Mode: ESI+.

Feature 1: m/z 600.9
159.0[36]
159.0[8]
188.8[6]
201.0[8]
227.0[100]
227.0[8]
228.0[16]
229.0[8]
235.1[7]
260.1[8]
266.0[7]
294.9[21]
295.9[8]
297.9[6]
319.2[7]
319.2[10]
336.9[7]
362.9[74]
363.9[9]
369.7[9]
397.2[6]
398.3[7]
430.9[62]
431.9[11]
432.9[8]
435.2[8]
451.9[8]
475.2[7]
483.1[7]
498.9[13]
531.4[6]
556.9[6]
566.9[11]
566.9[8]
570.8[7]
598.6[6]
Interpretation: Reads as inorganic or metal-containing ion. Estimated probability 0.80. Observed at 12.0 min.

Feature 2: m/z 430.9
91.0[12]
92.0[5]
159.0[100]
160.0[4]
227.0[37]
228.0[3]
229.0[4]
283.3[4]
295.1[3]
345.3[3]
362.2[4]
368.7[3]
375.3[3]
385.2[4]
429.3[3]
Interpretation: Reads as inorganic or metal-containing ion. Estimated probability 0.80. Observed at 12.1 min.

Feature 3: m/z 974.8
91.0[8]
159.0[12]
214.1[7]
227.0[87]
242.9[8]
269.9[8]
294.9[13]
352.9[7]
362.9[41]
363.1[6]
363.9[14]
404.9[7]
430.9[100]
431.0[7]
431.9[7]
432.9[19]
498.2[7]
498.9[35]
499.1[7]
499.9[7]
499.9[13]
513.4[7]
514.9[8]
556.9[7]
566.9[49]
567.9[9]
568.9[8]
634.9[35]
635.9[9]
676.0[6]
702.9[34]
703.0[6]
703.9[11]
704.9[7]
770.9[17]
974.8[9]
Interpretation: Best ion formula, uncertain: C63H108NO6+. This scan alone may not settle the call. Observed at 12.2 min.

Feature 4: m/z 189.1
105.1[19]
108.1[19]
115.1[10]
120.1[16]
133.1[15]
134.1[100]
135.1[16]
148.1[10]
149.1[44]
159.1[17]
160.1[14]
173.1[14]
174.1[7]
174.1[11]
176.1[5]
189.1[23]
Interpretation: Ion C12H17N2+, likely [M+H]+ of C12H16N2; structure open. Estimated probability 0.84. Observed at 12.2 min.

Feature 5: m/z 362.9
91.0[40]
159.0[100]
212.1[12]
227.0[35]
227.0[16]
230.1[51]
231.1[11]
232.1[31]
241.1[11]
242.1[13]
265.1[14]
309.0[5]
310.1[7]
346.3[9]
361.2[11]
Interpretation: Reads as inorganic or metal-containing ion. This scan alone may not settle the call. Estimated probability 0.69. Observed at 12.4 min.

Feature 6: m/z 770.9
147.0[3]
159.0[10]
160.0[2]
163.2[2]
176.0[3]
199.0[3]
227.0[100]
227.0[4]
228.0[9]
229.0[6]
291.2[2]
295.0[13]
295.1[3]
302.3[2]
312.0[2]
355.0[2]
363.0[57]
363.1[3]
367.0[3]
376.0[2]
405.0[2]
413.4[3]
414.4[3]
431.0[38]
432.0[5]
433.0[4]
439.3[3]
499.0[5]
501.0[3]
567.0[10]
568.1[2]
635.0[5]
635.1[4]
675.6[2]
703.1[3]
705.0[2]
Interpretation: Likely salt cluster ion: C11H7O18F6Na10+. This scan alone may not settle the call. Estimated probability 0.85. Observed at 12.4 min.

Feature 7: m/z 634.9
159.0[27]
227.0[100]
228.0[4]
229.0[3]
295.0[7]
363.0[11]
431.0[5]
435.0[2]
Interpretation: Reads as inorganic or metal-containing ion. This scan alone may not settle the call. Estimated probability 0.73. Observed at 12.4 min.

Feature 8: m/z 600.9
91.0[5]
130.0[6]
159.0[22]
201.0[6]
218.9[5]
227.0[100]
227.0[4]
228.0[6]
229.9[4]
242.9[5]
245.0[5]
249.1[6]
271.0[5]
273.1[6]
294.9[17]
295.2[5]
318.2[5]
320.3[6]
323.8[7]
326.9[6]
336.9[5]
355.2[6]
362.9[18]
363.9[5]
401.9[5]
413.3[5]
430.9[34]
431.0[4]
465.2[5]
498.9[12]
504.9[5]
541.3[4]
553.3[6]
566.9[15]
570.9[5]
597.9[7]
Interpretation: Reads as inorganic or metal-containing ion. Estimated probability 0.80. Observed at 12.5 min.

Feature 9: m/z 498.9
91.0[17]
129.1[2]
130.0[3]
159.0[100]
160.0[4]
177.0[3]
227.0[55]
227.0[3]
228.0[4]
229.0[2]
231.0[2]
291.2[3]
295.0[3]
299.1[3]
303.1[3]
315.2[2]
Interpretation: Reads as inorganic or metal-containing ion. Estimated probability 0.80. Observed at 12.6 min.

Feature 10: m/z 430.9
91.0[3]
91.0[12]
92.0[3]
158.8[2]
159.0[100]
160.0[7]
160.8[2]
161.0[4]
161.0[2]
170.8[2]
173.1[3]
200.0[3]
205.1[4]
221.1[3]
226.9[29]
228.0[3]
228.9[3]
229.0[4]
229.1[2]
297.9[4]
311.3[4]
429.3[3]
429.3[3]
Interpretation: Reads as inorganic or metal-containing ion. Estimated probability 0.80. Observed at 12.6 min.

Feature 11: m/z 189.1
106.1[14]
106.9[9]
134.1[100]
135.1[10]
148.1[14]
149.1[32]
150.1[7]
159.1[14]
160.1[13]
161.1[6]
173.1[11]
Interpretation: Ion C12H17N2+, likely [M+H]+ of C12H16N2; structure open. Estimated probability 0.85. Observed at 12.7 min.

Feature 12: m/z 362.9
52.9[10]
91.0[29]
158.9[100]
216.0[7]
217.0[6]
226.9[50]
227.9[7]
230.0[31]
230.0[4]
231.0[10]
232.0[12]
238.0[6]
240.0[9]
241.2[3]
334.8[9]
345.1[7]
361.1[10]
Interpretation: Reads as inorganic or metal-containing ion. This scan alone may not settle the call. Estimated probability 0.65. Observed at 12.9 min.

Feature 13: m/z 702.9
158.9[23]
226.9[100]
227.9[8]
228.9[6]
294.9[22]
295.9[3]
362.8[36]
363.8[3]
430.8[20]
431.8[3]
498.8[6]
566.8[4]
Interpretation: Likely salt cluster ion: C10H6O16F6Na9+. This scan alone may not settle the call. Estimated probability 0.80. Observed at 12.9 min.

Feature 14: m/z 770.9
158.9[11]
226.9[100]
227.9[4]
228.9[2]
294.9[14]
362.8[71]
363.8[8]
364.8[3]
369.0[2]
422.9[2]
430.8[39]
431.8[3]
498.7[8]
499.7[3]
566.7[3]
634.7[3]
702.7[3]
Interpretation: Likely salt cluster ion: C11H7O18F6Na10+. This scan alone may not settle the call. Estimated probability 0.88. Observed at 13.0 min.

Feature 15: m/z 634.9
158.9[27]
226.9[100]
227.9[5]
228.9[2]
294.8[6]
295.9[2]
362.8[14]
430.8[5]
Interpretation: Reads as inorganic or metal-containing ion. This scan alone may not settle the call. Estimated probability 0.63. Observed at 13.0 min.

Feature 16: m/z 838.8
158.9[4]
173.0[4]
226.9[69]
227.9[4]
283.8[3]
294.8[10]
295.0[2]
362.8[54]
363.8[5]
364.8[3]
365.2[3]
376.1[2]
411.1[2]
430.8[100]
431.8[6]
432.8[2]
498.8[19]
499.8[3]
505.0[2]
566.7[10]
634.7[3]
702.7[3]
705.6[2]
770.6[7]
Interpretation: Likely salt cluster ion: C12H8O20F6Na11+. This scan alone may not settle the call. Estimated probability 0.88. Observed at 13.0 min.

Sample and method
Species named by the depositors: Scleractinia
Acquired on: maXis
Preparation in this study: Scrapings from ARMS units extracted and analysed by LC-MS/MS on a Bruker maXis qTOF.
Sample metadata: material: ARMS unit scrapings; setting: coral reef with pH gradient, Papua New Guinea; method: maXis qTOF LC-MS
Study: Papua New Guinea pH gradient ARMS
